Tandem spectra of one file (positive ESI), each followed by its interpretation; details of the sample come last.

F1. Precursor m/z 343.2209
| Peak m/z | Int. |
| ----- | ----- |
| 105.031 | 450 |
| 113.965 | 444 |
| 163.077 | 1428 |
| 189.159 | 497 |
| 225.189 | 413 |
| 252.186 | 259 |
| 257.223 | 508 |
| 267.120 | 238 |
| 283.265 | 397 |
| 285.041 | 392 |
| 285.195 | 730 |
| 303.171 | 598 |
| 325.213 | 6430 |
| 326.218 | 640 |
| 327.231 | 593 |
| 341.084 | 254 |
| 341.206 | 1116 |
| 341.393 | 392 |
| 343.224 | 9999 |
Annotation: Tentative composition C20H32NaO3+. This scan alone may not settle the call. Estimated probability 0.75. RT 6.2 min.
Fragment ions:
- 105.031 = C5H6NaO+
- 163.077 = C10H11O2+
- 325.213 = C20H30NaO2+ (H2O lost)
- 343.224 = C20H32NaO3+ (precursor)

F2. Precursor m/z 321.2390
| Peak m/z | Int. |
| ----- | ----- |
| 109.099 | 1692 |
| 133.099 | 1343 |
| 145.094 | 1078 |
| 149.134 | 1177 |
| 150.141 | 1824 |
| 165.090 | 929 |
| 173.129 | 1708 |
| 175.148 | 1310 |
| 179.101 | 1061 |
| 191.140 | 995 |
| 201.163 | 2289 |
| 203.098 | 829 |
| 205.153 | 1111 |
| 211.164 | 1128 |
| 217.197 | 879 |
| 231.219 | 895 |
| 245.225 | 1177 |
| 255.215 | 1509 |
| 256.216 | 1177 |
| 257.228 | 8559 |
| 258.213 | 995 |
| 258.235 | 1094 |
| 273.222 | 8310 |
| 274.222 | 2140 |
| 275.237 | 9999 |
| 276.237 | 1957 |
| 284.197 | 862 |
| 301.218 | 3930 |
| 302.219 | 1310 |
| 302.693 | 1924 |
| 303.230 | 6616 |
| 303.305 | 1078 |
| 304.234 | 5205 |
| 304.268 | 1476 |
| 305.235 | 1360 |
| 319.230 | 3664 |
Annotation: Tentative composition C20H33O3+. Estimated probability 0.69. RT 6.2 min.
Fragment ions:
- 149.134 = C11H17+
- 165.090 = C10H13O2+
- 175.148 = C13H19+
- 201.163 = C15H21+
- 217.197 = C16H25+
- 245.225 = C18H29+ (C2H4O3 lost)
- 257.228 = C19H29+ (CH2O2 + H2O lost)
- 273.222 = C19H29O+ (CH4O2 lost)
- 275.237 = C19H31O+ (CH2O2 lost)
- 303.230 = C20H31O2+ (H2O lost)

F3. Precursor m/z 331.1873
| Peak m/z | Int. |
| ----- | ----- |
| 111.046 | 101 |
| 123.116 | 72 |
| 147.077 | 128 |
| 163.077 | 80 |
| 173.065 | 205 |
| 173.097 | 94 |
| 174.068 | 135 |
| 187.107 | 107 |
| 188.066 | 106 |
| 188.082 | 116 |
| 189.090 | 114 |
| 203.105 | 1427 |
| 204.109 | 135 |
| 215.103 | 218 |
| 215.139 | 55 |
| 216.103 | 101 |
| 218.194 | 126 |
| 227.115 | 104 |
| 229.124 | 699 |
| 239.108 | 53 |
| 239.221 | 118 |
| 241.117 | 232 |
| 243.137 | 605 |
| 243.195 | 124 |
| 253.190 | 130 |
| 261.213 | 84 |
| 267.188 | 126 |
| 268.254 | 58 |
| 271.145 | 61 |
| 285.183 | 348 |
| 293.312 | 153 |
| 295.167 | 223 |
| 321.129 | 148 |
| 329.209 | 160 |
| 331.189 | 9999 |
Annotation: C20H27O4+; most likely C20H26O4 as [M+H]+. No structure assigned. Class: Prenol lipids. Estimated probability 0.81. RT 6.1 min.
Fragment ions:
- 123.116 = C9H15+
- 173.097 = C12H13O+
- 189.090 = C12H13O2+
- 203.105 = C13H15O2+
- 229.124 = C15H17O2+
- 243.137 = C16H19O2+ (C4H8O2 lost)
- 285.183 = C19H25O2+ (CH2O2 lost)
- 295.167 = C20H23O2+ (2 H2O lost)
- 331.189 = C20H27O4+ (precursor)

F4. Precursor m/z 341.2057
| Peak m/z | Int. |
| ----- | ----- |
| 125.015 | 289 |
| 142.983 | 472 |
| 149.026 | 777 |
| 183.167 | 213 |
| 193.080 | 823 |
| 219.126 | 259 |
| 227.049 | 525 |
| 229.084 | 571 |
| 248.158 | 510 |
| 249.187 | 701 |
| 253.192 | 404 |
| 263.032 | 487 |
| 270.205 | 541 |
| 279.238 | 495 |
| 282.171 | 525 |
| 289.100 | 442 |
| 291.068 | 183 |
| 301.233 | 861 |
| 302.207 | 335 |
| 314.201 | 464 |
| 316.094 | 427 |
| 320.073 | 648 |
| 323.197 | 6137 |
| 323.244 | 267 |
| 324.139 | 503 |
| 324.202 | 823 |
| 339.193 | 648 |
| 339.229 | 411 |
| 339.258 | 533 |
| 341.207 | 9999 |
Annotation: Tentative composition C20H30NaO3+. Estimated probability 0.52. RT 5.9 min.
Structure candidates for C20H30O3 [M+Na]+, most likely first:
- (Ent-7alpha)-7-Hydroxy-8(14),15-pimaradien-19-oic acid, C=CC1(C)C=C2C(O)CC3C(C)(C(=O)O)CCCC3(C)C2CC1, p=15%
- something else, p=85%
Fragment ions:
- 229.084 = C12H14NaO3+
- 249.187 = C16H25O2+ (C4H5NaO lost)
- 323.197 = C20H28NaO2+ (H2O lost)
- 341.207 = C20H30NaO3+ (precursor)

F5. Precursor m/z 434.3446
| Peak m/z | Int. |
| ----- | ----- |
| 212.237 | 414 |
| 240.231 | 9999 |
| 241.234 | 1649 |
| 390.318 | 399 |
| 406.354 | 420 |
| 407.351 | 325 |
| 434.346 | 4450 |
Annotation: C23H48NO6+; most likely C23H47NO6 as [M+H]+. No structure assigned. Estimated probability 0.84. RT 6.0 min.
Structure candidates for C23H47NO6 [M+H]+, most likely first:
- CCCCCCCCCCCCN(C=O)CCOCCOCCOCCOCCO (in silico), p=23%
- something else, p=77%
Fragment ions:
- 212.237 = C14H30N+
- 240.231 = C15H30NO+
- 406.354 = C22H48NO5+ (CO lost)
- 434.346 = C23H48NO6+ (precursor)

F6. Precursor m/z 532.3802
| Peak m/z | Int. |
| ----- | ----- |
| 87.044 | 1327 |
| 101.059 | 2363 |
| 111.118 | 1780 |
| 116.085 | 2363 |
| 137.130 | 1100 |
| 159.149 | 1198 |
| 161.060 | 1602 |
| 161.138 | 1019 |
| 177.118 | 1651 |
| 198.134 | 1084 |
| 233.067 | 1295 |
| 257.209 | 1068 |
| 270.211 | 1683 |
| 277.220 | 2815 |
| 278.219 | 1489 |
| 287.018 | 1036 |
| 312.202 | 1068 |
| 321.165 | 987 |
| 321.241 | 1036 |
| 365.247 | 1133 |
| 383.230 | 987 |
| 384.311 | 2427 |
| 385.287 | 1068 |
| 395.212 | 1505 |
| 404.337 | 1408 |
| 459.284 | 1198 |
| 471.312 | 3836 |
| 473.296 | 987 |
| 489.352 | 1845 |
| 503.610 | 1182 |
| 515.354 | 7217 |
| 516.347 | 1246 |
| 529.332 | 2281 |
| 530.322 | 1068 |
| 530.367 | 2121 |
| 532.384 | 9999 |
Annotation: Precursor loses NH3 to 515.354. By mass alone: 111.118 C8H15+, 87.044 C4H7O2+. RT 6.2 min.

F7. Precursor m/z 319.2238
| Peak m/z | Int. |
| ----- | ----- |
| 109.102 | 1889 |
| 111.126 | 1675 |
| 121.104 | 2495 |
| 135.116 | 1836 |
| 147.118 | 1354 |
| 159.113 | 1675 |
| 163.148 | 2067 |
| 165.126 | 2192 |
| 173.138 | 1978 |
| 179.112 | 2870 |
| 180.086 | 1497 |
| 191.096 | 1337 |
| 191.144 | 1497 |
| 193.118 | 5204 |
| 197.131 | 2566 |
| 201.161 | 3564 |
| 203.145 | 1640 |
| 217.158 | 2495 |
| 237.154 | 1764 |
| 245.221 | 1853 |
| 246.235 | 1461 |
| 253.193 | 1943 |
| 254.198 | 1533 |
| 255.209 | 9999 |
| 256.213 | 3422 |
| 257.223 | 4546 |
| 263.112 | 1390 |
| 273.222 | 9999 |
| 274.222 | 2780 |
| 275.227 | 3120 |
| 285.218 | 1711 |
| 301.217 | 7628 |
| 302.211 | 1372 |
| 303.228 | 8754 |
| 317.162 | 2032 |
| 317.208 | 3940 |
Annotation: Tentative composition C20H31O3+. RT 5.9 min.

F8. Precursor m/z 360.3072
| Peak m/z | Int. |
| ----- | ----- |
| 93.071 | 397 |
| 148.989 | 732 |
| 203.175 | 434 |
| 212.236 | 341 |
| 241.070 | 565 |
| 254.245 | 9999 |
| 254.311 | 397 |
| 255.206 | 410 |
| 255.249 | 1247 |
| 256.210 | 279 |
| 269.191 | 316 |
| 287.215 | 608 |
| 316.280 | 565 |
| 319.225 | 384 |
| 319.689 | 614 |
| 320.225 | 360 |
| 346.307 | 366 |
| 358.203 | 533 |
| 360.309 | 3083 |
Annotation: C20H42NO4+; most likely C20H41NO4 as [M+H]+. No structure assigned. This scan alone may not settle the call. Estimated probability 0.77. RT 6.1 min.
Structure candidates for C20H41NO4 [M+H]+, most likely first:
- CCCCCCCCCCCCCC(=O)NCCOCCOCCO (in silico), p=12%
- something else, p=88%
Fragment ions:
- 254.245 = C16H32NO+
- 360.309 = C20H42NO4+ (precursor)

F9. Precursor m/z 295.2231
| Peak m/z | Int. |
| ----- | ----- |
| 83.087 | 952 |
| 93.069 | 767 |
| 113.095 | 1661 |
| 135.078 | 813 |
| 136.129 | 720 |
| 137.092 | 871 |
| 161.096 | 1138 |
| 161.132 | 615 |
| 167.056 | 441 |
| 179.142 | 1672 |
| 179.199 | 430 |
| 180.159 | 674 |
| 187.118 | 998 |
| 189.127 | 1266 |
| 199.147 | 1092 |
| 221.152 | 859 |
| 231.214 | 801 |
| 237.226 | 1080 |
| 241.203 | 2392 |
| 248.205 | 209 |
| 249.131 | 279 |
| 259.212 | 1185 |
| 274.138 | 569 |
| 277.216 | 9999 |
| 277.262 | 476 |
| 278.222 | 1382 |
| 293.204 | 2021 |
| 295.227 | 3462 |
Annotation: The ion is C18H31O3+. This scan alone may not settle the call. Estimated probability 0.97. RT 6.1 min.
Fragment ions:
- 83.087 = C6H11+
- 93.069 = C7H9+
- 113.095 = C7H13O+
- 161.096 = C11H13O+
- 161.132 = C12H17+
- 179.142 = C12H19O+
- 199.147 = C15H19+ (C3H12O3 lost)
- 221.152 = C14H21O2+ (C4H10O lost)
- 277.216 = C18H29O2+ (H2O lost)
- 295.227 = C18H31O3+ (precursor)

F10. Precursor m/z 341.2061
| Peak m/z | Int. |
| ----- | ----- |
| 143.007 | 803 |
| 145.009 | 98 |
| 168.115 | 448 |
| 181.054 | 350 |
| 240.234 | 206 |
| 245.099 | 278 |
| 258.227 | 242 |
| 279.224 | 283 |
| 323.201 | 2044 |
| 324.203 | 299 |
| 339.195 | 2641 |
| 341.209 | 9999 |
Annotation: The ion is C20H30NaO3+. This ion alone may not settle the call. RT 5.9 min.

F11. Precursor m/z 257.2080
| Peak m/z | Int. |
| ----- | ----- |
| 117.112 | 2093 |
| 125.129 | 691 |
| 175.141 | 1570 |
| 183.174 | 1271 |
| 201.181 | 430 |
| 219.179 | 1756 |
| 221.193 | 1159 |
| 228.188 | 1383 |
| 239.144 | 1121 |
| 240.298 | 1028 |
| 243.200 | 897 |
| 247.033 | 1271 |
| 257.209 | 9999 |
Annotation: Tentative composition C15H29O3+. This scan alone may not settle the call. RT 5.9 min.

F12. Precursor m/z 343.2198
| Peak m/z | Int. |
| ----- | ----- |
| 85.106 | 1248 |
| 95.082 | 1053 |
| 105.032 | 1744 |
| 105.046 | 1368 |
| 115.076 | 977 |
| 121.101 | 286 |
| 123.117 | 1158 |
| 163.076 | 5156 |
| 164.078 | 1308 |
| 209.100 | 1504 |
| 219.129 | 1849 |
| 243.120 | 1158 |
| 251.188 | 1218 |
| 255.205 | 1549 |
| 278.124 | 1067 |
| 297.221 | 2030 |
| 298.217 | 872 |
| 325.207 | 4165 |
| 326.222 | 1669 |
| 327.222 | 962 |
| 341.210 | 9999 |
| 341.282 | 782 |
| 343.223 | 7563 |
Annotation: Tentative composition C20H32NaO3+. This scan alone may not settle the call. RT 6.1 min.

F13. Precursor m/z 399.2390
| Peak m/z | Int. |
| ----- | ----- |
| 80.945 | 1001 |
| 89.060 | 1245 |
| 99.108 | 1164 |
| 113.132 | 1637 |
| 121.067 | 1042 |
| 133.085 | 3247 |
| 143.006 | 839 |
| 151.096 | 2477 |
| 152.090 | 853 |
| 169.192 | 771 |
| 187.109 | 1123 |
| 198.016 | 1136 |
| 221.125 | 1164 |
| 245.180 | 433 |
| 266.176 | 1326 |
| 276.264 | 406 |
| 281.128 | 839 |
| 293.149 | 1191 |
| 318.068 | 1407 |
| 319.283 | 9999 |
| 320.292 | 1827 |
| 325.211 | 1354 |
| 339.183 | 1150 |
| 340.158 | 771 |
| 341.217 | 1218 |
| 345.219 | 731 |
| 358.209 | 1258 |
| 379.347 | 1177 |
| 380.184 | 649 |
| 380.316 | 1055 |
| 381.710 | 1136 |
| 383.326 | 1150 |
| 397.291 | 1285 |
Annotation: The ion is C18H39O7S+. This scan alone may not settle the call. RT 6.1 min.

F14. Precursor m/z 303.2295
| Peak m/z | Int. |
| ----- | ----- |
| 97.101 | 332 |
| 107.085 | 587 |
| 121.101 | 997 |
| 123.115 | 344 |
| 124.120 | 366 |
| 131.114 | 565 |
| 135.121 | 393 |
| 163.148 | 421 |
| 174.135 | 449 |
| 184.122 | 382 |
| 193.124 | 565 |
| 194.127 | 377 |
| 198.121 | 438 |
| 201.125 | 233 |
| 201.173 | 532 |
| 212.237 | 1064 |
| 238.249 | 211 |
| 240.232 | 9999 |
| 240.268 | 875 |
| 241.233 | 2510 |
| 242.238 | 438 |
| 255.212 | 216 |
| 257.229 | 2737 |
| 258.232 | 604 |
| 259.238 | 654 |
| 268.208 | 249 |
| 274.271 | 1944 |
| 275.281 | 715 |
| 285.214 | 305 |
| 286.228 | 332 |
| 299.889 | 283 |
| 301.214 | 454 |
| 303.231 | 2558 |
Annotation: Tentative composition C20H31O2+. This scan alone may not settle the call. Some main peaks are unassigned, so the spectrum may be mixed. RT 6.0 min.

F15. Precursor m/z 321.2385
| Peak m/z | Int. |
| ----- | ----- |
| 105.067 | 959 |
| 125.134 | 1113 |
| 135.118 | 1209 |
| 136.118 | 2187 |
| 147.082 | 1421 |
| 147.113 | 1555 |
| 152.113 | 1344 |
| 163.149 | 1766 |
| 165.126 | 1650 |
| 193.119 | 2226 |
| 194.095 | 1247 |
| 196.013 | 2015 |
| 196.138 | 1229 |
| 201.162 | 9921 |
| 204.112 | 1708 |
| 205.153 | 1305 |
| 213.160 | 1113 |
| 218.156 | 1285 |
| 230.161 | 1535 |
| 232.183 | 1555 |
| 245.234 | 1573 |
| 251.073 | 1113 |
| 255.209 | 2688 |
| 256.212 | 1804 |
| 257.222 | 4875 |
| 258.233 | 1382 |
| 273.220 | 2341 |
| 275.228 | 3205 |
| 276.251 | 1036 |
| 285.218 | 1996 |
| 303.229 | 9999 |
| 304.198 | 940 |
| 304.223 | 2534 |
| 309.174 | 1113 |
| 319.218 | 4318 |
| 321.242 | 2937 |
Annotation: The ion is C20H33O3+. This scan alone may not settle the call. RT 6.2 min.

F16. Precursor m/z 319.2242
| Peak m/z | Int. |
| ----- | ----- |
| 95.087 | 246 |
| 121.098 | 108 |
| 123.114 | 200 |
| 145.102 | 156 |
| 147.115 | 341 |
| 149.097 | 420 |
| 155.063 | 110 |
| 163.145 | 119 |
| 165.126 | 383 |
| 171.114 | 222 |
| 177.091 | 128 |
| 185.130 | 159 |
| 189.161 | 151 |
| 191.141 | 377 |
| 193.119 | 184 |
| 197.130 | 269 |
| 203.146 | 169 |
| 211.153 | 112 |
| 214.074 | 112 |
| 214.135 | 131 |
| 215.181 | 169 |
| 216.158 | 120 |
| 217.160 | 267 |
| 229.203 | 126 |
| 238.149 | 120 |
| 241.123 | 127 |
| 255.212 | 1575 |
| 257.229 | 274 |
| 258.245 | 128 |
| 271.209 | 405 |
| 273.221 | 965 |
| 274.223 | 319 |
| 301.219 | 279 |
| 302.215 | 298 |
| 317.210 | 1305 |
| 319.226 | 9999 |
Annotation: Tentative composition C20H31O3+. Class: Prenol lipids. Estimated probability 0.87. RT 5.9 min.
Fragment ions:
- 145.102 = C11H13+
- 147.115 = C11H15+
- 149.097 = C10H13O+
- 165.126 = C11H17O+
- 177.091 = C11H13O2+
- 191.141 = C13H19O+
- 215.181 = C16H23+
- 217.160 = C15H21O+
- 255.212 = C19H27+ (CH2O2 + H2O lost)
- 273.221 = C19H29O+ (CH2O2 lost)
- 301.219 = C20H29O2+ (H2O lost)
- 319.226 = C20H31O3+ (precursor)

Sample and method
Species: Homo sapiens
Instrument: maXis
Preparation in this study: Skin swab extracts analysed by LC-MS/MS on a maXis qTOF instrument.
Material: skin swab extract
Dataset: skin swabs
Tags: skin swabs, lesions
